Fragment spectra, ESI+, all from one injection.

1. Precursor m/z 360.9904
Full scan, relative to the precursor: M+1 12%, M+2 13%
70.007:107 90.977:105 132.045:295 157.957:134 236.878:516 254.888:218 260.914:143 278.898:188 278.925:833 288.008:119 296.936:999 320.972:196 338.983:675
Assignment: Likely inorganic or metal-containing ion. tR 194 s. CE 30.

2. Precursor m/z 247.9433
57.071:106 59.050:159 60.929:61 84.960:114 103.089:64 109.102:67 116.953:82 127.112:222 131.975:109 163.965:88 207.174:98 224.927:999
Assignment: Unassigned. tR 194 s. CE 30.

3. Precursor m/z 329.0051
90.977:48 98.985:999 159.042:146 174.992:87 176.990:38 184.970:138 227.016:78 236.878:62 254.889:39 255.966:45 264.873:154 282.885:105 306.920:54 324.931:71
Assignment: Likely inorganic or metal-containing ion. This scan alone may not settle the call. tR 196 s. CE 30.

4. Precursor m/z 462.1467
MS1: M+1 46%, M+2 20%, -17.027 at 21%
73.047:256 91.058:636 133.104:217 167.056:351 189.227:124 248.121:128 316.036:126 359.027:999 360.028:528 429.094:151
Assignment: Likely siloxane background ion. tR 198 s. CE 30.

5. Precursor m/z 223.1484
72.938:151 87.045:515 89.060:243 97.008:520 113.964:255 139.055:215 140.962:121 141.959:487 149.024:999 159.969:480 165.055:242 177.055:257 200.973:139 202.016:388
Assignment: Not annotated. The spectrum may be mixed. tR 201 s. CE 30.

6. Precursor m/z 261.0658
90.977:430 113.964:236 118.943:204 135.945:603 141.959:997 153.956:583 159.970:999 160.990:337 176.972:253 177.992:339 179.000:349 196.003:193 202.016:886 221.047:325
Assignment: Likely iron adduct ion: FeC9H19NO4+. tR 202 s. CE 30.

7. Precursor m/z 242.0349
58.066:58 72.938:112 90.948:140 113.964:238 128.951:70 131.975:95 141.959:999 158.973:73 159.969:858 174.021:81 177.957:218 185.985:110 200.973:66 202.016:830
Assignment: Likely inorganic or metal-containing ion. tR 204 s. CE 30.

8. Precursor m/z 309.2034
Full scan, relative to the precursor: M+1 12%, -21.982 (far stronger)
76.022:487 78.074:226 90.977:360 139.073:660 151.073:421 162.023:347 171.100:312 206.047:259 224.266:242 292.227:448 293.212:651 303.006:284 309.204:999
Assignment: Ion formula probably C16H30NaO4+. Another ion of the same compound would help confirm this. Some main peaks are unassigned, so the spectrum may be mixed. tR 214 s. CE 30.

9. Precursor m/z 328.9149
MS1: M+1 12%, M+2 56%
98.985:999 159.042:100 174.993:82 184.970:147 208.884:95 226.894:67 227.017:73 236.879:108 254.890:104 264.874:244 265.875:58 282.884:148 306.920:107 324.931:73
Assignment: Likely inorganic or metal-containing ion. tR 214 s. CE 30.

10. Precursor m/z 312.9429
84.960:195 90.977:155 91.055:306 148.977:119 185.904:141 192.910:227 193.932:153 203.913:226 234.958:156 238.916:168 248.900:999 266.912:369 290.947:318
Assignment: Likely inorganic or metal-containing ion. tR 214 s. CE 30.

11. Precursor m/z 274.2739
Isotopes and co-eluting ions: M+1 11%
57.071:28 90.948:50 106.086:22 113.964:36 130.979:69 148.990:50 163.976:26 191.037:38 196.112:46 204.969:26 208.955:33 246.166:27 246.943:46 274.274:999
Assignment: Ion formula probably C16H36NO2+. tR 216 s. CE 30.

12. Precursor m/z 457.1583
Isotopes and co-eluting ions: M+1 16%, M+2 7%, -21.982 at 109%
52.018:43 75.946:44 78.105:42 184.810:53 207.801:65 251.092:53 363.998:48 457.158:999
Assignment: Composition C21H26N2NaO8+; not identified further. Another ion of the same compound would help confirm this. tR 218 s. CE 30.

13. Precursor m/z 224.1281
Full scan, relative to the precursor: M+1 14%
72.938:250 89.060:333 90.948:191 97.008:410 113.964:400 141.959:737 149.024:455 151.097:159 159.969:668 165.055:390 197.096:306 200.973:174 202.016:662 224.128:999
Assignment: Ion formula probably C12H18NO3+. The call may need more than this one scan. Some main peaks are unassigned, so the spectrum may be mixed. tR 218 s. CE 30.

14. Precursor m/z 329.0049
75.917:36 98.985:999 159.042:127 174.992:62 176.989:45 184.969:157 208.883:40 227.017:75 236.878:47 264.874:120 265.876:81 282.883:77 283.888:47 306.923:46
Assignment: Likely inorganic or metal-containing ion. This scan alone may not settle the call. tR 218 s. CE 30.

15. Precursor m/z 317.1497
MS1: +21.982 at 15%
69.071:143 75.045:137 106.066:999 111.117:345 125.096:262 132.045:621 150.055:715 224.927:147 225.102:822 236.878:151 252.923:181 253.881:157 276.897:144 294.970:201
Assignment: Formula candidates: C17H21N2O4+ (52% of fragment height). If right, neutral C17H20N2O4, [M+H]+. Assuming C17H21N2O4+: fragments: 225.102 C14H13N2O+, 150.055 C8H8NO2+, 132.045 C8H6NO+, 125.096 C8H13O+, 111.117 C8H15+, 106.066 C7H8N+, 75.045 C3H7O2+, 69.071 C5H9+. tR 220 s. CE 30.

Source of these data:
Organism listed for the study: Reticulitermes speratus
Acquired on: Q Exactive
This injection: tissue: Soldier midgut content; isolate: SMC_MT548; organism: Reticulitermes speratus
Accession: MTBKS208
